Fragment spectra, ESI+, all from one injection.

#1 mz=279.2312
Ion at 279.231, int. 999 [C18H31O2+ (precursor)]
Ion at 261.221, int. 266 [C18H29O+ loss of H2O]
Ion at 243.210, int. 116 [C18H27+ loss of 2 H2O]
Ion at 163.148, int. 56 [C12H19+]
Ion at 161.132, int. 108 [C12H17+]
Ion at 149.132, int. 75 [C11H17+]
Ion at 149.023, int. 950
Ion at 147.117, int. 112 [C11H15+]
Ion at 145.101, int. 47 [C11H13+]
Ion at 139.111, int. 72 [C9H15O+]
Ion at 137.132, int. 78 [C10H17+]
Ion at 135.117, int. 167 [C10H15+]
Ion at 133.101, int. 88 [C10H13+]
Ion at 131.085, int. 92 [C10H11+]
Ion at 123.117, int. 198 [C9H15+]
Ion at 121.101, int. 260 [C9H13+]
Ion at 121.028, int. 52
Ion at 119.085, int. 90 [C9H11+]
Ion at 109.101, int. 358 [C8H13+]
Ion at 107.085, int. 206 [C8H11+]
Ion at 105.070, int. 94 [C8H9+]
Ion at 97.101, int. 59 [C7H13+]
Ion at 97.064, int. 88 [C6H9O+]
Ion at 95.085, int. 869 [C7H11+]
Ion at 93.070, int. 388 [C7H9+]
Ion at 91.064, int. 64
Ion at 83.085, int. 151 [C6H11+]
Ion at 83.049, int. 56 [C5H7O+]
Ion at 81.070, int. 944 [C6H9+]
Ion at 79.054, int. 289 [C6H7+]
Ion at 71.049, int. 62 [C4H7O+]
Ion at 69.070, int. 353 [C5H9+]
Ion at 67.054, int. 858 [C5H7+]
Ion at 57.070, int. 147 [C4H9+]
Ion at 55.054, int. 243 [C4H7+]
Ion at 55.018, int. 102 [C3H3O+]
Call: Ion formula C18H31O2+; adduct and structure open. Likely class: Fatty Acyls. Possibly formed in the source. Estimated probability 1.00. RT 7.4 min.

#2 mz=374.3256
Ion at 343.247, int. 244
Ion at 325.237, int. 886
Ion at 293.210, int. 999
Ion at 279.230, int. 123 [C18H31O2+ loss of C3H13NO2]
Ion at 275.200, int. 439
Ion at 257.189, int. 102
Ion at 247.204, int. 83
Ion at 217.143, int. 100 [C11H21O4+]
Ion at 203.127, int. 84 [C10H19O4+]
Ion at 189.091, int. 75
Ion at 167.106, int. 90 [C10H15O2+]
Ion at 153.090, int. 84 [C9H13O2+]
Ion at 149.096, int. 102 [C10H13O+]
Ion at 147.116, int. 84 [C11H15+]
Ion at 139.111, int. 120 [C9H15O+]
Ion at 135.117, int. 140 [C10H15+]
Ion at 133.101, int. 147 [C10H13+]
Ion at 125.096, int. 87 [C8H13O+]
Ion at 123.117, int. 76 [C9H15+]
Ion at 121.101, int. 284 [C9H13+]
Ion at 119.085, int. 130 [C9H11+]
Ion at 109.101, int. 250 [C8H13+]
Ion at 107.085, int. 170 [C8H11+]
Ion at 105.069, int. 79 [C8H9+]
Ion at 97.101, int. 73 [C7H13+]
Ion at 95.085, int. 374 [C7H11+]
Ion at 93.070, int. 260 [C7H9+]
Ion at 91.061, int. 71
Ion at 91.054, int. 165 [C7H7+]
Ion at 83.085, int. 94 [C6H11+]
Ion at 81.070, int. 562 [C6H9+]
Ion at 79.054, int. 262 [C6H7+]
Ion at 71.049, int. 71 [C4H7O+]
Ion at 69.070, int. 229 [C5H9+]
Ion at 67.054, int. 457 [C5H7+]
Ion at 55.054, int. 175 [C4H7+]
Call: Ion formula C21H44NO4+; adduct and structure open. Likely class: Carboxylic acids and derivatives. A better scan would help confirm this. Estimated probability 0.90. RT 7.4 min.

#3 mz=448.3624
Ion at 339.289, int. 544 [C21H39O3+]
Ion at 313.273, int. 66 [C19H37O3+]
Ion at 265.252, int. 94
Ion at 247.242, int. 582
Ion at 191.179, int. 53 [C14H23+]
Ion at 165.164, int. 82 [C12H21+]
Ion at 163.148, int. 67 [C12H19+]
Ion at 162.022, int. 275
Ion at 151.147, int. 213 [C11H19+]
Ion at 151.075, int. 238 [C9H11O2+]
Ion at 149.132, int. 193 [C11H17+]
Ion at 149.096, int. 92 [C10H13O+]
Ion at 137.132, int. 70 [C10H17+]
Ion at 135.117, int. 455 [C10H15+]
Ion at 134.027, int. 163
Ion at 125.133, int. 63 [C9H17+]
Ion at 123.116, int. 199 [C9H15+]
Ion at 121.101, int. 460 [C9H13+]
Ion at 111.117, int. 63 [C8H15+]
Ion at 110.081, int. 255
Ion at 109.101, int. 521 [C8H13+]
Ion at 107.085, int. 162 [C8H11+]
Ion at 97.101, int. 288 [C7H13+]
Ion at 95.085, int. 999 [C7H11+]
Ion at 93.070, int. 323 [C7H9+]
Ion at 85.101, int. 48 [C6H13+]
Ion at 83.085, int. 369 [C6H11+]
Ion at 81.070, int. 815 [C6H9+]
Ion at 79.054, int. 230 [C6H7+]
Ion at 75.044, int. 354 [C3H7O2+]
Ion at 71.085, int. 84 [C5H11+]
Ion at 69.070, int. 364 [C5H9+]
Ion at 67.054, int. 637 [C5H7+]
Ion at 57.070, int. 150 [C4H9+]
Ion at 57.034, int. 424 [C3H5O+]
Ion at 55.054, int. 255 [C4H7+]
Call: Tentatively Diglyceryl monooleate, CCCCCCCCC=CCCCCCCCC(=O)OCC(O)COCC(O)CO or a related isomer (C24H46O6, [M+NH4]+). Likely class: Glycerolipids. Estimated probability 0.51. RT 7.5 min.
Candidates for C24H46O6 [M+NH4]+, with the chance of each: Diglyceryl monooleate, CCCCCCCCC=CCCCCCCCC(=O)OCC(O)COCC(O)CO 28%; [2-(2,3-dihydroxypropoxy)-3-hydroxypropyl] octadec-9-enoate, CCCCCCCCC=CCCCCCCCC(=O)OCC(CO)OCC(O)CO 9%; CCCCCCCCC=CCCCCCCCC(=O)OC(CO)COCC(O)CO 6%; not listed 57%

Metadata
Sample origin: Mus musculus
Acquired on: Q Exactive
Preparation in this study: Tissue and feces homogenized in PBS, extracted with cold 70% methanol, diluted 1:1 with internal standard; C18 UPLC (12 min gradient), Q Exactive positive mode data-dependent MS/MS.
Material: feces
Extract: 70% methanol
Genotype: heterozygous Baat knockout
Title: BAAT knockout mouse metabolome
Keywords: Mouse, bile acid, BAAT
MassIVE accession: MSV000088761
